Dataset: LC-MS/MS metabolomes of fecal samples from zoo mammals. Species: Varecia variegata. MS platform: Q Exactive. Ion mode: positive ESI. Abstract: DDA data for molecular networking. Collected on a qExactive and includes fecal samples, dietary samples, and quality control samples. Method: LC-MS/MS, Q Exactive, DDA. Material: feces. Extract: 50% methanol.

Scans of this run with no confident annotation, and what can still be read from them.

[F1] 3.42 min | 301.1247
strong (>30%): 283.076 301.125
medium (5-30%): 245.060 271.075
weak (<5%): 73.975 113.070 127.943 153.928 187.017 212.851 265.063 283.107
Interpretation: Best ion formula, uncertain: C12H22NaO7+. Another ion of the same compound would help confirm this.

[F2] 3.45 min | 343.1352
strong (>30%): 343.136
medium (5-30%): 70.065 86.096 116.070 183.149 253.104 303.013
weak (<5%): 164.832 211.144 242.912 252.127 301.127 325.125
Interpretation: Precursor loses H2O to 325.125, C2H2O to 301.127. Small ions: 116.070 C5H10NO2+, 86.096 C5H12N+, 70.065 C4H8N+. Often a marker: 86.096 (leucine or isoleucine immonium), 70.065 (proline immonium); isomers are possible.

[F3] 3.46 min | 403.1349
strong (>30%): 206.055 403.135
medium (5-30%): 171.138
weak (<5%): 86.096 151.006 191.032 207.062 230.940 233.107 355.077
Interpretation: Tentatively COc1cc(C(O)C(CO)Oc2c(OC)cc(CO)cc2OC)ccc1O (C19H24O8, [M+Na]+). Likely class: Dibenzylbutane lignans.
Peaks: 171.138 = C10H19O2+; 206.055 = C9H11NaO4+•; 403.135 = C19H24NaO8+ (precursor)
Structure candidates for C19H24O8 [M+Na]+, most likely first: COc1cc(C(O)C(CO)Oc2c(OC)cc(CO)cc2OC)ccc1O (0.56); none of these (0.44)
